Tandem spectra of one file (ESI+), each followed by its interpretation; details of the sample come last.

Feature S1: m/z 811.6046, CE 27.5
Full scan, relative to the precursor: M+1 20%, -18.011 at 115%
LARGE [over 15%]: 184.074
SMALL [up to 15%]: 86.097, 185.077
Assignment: Likely the lipid PC 38:4 (C46H84NO8P, [M+H]+). The selected precursor is its M+1 isotope peak. RT = 646 s

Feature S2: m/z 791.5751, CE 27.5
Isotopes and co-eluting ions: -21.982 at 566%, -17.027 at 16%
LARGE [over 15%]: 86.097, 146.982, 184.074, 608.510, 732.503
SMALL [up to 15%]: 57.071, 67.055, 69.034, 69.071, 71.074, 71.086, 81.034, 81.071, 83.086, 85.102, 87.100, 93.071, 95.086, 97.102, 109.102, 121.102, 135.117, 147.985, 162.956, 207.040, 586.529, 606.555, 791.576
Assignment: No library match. Formula: undetermined. Precursor loses C3H9N to 732.503. Low-mass fragments fit 109.102 C8H13+, 95.086 C7H11+, 86.097 C5H12N+, 85.102 C6H13+, 81.071 C6H9+. RT = 638 s

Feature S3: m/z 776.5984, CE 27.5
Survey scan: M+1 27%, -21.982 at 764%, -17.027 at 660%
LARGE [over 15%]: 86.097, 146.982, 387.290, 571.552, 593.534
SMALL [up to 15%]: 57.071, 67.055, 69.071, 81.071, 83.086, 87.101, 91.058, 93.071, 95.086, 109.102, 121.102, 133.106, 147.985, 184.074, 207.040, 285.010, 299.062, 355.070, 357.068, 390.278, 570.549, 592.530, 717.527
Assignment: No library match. Formula: undetermined. Low-mass fragments fit 95.086 C7H11+, 86.097 C5H12N+, 81.071 C6H9+. RT = 641 s

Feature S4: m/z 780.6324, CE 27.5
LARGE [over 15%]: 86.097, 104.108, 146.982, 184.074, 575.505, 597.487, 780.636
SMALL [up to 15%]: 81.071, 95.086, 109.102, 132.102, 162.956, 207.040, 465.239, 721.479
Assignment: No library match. Formula: undetermined. Low-mass fragments fit 132.102 C6H14NO2+, 104.108 C5H14NO+, 86.097 C5H12N+, 81.071 C6H9+. Possible markers: 104.108 (choline). The spectrum may be mixed. RT = 636 s

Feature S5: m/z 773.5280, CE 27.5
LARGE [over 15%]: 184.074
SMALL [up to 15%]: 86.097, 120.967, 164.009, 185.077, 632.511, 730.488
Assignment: Ion formula probably C43H76NNaO7P+. Likely class: Glycerophospholipids. The selected precursor is its M+1 isotope peak. The spectrum may be mixed. RT = 641 s

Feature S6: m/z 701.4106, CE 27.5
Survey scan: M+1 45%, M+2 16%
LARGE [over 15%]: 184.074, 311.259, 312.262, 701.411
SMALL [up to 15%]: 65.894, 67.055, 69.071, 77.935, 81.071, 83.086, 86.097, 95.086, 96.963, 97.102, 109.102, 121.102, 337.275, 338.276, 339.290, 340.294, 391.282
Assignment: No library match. Formula: undetermined. Low-mass fragments fit 121.102 C9H13+, 95.086 C7H11+, 86.097 C5H12N+, 81.071 C6H9+. RT = 643 s

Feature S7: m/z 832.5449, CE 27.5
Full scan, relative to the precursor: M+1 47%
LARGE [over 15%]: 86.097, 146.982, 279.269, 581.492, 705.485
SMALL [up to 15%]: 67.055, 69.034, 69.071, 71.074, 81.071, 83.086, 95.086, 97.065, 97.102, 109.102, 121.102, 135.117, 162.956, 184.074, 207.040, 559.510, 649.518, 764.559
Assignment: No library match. Formula: undetermined. Low-mass fragments fit 109.102 C8H13+, 95.086 C7H11+, 86.097 C5H12N+, 81.071 C6H9+. RT = 641 s

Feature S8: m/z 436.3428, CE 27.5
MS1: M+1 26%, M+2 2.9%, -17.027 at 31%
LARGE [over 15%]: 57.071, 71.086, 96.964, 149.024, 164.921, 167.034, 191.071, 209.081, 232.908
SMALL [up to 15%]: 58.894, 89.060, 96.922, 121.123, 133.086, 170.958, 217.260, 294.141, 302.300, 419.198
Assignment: Tentatively Diisononyl phthalate, CC(C)CCCCCCOC(=O)c1ccccc1C(=O)OCCCCCCC(C)C or a related isomer (C26H42O4, [M+NH4]+). Likely class: Benzene and substituted derivatives. RT = 639 s.
Chance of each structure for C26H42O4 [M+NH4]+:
  Diisononyl phthalate, CC(C)CCCCCCOC(=O)c1ccccc1C(=O)OCCCCCCC(C)C, p=27%
  3-O-pentadecyl 1-O-propyl benzene-1,3-dicarboxylate, CCCCCCCCCCCCCCCOC(=O)c1cccc(C(=O)OCCC)c1, p=3%
  Dinonyl phthalate, CCCCCCCCCOC(=O)c1ccccc1C(=O)OCCCCCCCCC, p=3%
  Octyl decyl phthalate, CCCCCCCCCCOC(=O)c1ccccc1C(=O)OCCCCCCCC, p=3%
  something else, p=64%
Fragment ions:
  209.081 C11H13O4+
  191.071 C11H11O3+
  167.034 C8H7O4+
  149.024 C8H5O3+
  71.086 C5H11+
  57.071 C4H9+

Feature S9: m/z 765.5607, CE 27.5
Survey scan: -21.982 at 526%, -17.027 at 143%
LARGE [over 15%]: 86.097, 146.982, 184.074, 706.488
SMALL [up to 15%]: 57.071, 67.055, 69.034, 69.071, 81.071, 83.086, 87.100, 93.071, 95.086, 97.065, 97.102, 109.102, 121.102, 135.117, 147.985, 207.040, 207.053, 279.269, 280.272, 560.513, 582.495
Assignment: Likely the lipid PC O-34:3 (C42H80NO7P, [M+Na]+). The selected precursor is its M+1 isotope peak. RT = 636 s

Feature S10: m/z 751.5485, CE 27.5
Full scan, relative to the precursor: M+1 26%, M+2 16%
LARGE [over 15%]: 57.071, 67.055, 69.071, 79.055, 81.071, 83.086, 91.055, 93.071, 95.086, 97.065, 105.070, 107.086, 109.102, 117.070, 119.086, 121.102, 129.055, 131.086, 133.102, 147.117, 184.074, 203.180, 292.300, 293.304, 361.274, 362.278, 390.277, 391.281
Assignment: Composition C43H77NO7P+; not identified further. Likely class: Glycerophospholipids. The selected precursor is its M+1 isotope peak. RT = 636 s

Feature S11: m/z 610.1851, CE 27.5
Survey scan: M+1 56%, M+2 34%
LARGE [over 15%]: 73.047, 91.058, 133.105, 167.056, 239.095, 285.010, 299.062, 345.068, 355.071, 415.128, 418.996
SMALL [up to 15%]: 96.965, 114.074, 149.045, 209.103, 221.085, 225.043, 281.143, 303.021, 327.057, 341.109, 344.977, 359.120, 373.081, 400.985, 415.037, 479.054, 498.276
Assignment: Likely siloxane background ion. RT = 646 s

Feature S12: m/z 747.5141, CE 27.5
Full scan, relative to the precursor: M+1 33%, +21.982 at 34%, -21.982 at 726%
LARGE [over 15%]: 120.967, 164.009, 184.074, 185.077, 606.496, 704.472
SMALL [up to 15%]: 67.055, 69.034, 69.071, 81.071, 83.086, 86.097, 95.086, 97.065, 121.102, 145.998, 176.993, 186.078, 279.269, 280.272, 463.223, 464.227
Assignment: Ion formula probably C41H74NNaO7P+. Likely class: Glycerophospholipids. The selected precursor is its M+1 isotope peak. RT = 643 s

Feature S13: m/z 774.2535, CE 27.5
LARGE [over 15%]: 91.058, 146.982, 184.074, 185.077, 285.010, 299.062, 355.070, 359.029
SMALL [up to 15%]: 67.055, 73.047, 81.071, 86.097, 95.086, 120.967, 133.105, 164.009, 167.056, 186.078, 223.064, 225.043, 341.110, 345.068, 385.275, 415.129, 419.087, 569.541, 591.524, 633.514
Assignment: Likely siloxane background ion. The spectrum may be mixed. RT = 639 s

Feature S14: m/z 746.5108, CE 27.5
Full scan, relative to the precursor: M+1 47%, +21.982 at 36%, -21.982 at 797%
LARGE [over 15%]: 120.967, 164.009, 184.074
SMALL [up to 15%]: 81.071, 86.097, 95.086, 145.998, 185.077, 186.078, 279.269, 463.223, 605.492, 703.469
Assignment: Ion formula probably C41H74NNaO7P+. Likely class: Glycerophospholipids. RT = 643 s.
Fragment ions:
  703.469 C39H69NaO7P+ (C2H5N lost)
  605.492 C39H66NaO3+
  463.223 C23H37NaO6P+
  279.269 C19H35O+
  164.009 C2H8NNaO4P+
  86.097 C5H12N+

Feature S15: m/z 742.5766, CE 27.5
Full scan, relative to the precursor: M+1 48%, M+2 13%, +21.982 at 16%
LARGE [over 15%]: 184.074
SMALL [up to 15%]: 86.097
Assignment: Likely the lipid PC O-34:3 (C42H80NO7P, [M+H]+). RT = 642 s.
Fragment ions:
  184.074 C5H15NO4P+
  86.097 C5H12N+

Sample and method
Organism: Homo sapiens
MS platform: Thermo Q Exactive Orbitrap
Preparation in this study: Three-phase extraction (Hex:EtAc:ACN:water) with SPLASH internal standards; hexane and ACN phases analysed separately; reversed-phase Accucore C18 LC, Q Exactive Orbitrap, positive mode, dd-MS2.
Extract: acetonitrile phase (polar lipids)
Material: adipose tissue
Clinical group: healthy
Sample: extraction phase: ACN; sample source: Abdominal WAT
Data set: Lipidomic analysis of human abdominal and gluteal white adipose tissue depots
